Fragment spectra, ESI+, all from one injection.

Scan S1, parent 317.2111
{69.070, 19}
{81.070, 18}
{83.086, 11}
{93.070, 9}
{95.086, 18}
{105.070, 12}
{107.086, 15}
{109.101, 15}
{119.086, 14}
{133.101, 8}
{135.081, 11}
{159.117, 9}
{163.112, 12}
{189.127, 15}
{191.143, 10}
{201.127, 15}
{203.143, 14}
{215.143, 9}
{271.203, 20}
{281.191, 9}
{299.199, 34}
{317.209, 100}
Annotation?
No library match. Formula: undetermined. Precursor loses 2 H2O to 281.191. Low-mass fragments fit 95.086 C7H11+, 81.070 C6H9+, 69.070 C5H9+. It comes off at 11.1 min.

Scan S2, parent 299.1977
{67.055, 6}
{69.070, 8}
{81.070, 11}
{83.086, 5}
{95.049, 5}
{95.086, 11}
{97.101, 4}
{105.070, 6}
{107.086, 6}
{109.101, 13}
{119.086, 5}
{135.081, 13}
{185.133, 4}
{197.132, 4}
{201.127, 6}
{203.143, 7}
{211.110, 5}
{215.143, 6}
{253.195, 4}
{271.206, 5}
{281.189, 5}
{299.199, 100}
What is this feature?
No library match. Formula: undetermined. Low-mass fragments fit 135.081 C9H11O+, 109.101 C8H13+, 81.070 C6H9+. It comes off at 11.0 min.

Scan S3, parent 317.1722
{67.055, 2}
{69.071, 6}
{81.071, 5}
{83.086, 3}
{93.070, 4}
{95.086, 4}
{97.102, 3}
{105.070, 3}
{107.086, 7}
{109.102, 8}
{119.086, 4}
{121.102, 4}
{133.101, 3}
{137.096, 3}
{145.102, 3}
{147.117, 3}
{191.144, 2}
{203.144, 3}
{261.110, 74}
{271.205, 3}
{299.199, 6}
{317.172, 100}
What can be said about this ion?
Peaks explained: 261.110 C13H18NaO4+, 109.102 C8H13+. Ion C17H26NaO4+, likely [M+Na]+ of C17H26O4; structure open. (p = 0.75). It comes off at 11.3 min.

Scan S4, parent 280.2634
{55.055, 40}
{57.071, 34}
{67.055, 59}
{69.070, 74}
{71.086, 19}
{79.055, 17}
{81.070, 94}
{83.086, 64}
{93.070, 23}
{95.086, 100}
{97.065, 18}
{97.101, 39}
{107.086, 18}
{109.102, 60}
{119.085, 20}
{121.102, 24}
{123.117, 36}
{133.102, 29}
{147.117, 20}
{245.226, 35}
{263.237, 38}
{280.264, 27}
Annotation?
Fragments: 95.086 C7H11+, 81.070 C6H9+, 69.070 C5H9+. Tentatively the lipid FA 18:2 amide (C18H33NO, [M+H]+). (p = 0.66). It comes off at 11.3 min.

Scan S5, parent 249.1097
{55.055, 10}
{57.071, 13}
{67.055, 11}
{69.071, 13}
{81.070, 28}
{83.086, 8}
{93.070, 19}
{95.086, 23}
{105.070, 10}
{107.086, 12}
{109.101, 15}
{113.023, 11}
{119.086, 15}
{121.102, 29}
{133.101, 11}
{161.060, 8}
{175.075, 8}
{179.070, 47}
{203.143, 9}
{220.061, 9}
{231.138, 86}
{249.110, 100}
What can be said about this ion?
Ion C12H18NaO4+, likely [M+Na]+ of C12H18O4; structure open. A better scan would help confirm this. (p = 0.84). It comes off at 11.2 min.

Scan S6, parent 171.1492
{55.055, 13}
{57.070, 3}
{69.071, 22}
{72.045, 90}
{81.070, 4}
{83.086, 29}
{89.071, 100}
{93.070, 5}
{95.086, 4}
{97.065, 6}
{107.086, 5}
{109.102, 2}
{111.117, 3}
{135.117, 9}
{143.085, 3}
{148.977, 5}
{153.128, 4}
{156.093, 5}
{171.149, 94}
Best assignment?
[M+H]+ of C9H18N2O; a weak lead is 3-Cyclohexyl-1,1-dimethylurea, CN(C)C(=O)NC1CCCCC1 or something close to it. (p = 0.56). It comes off at 11.3 min.
Structure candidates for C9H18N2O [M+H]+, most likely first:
- 3-Cyclohexyl-1,1-dimethylurea, CN(C)C(=O)NC1CCCCC1 (30%)
- other (70%)

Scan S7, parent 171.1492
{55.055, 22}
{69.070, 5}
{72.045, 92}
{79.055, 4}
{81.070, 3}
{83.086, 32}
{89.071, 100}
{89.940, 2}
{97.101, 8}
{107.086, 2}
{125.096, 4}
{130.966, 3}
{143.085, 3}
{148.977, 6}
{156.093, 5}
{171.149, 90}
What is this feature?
Peaks explained: 89.071 C3H9N2O+, 83.086 C6H11+, 72.045 C3H6NO+, 55.055 C4H7+. Ion C9H19N2O+, likely [M+H]+ of C9H18N2O; structure open. (p = 0.89). It comes off at 11.1 min.
Structure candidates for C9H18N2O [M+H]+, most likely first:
- 3-Cyclohexyl-1,1-dimethylurea, CN(C)C(=O)NC1CCCCC1 (28%)
- other (72%)

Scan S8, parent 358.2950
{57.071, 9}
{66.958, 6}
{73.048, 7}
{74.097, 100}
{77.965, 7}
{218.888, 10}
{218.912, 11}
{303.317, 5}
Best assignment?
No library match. Candidate ion formulas, none certain: C20H40NO4+ 0.56. If C20H40NO4+: fragment formulas: 74.097 C4H12N+, 57.071 C4H9+. It comes off at 11.1 min.

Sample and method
Source: Mastigocladus laminosus SAG 4.840
MS platform: Q Exactive HF
Study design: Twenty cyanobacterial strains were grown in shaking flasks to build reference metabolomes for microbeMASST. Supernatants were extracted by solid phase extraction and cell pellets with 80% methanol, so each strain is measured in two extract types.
Material: culture supernatant
Extract: solid phase extraction
Setting: shaking flask culture
Data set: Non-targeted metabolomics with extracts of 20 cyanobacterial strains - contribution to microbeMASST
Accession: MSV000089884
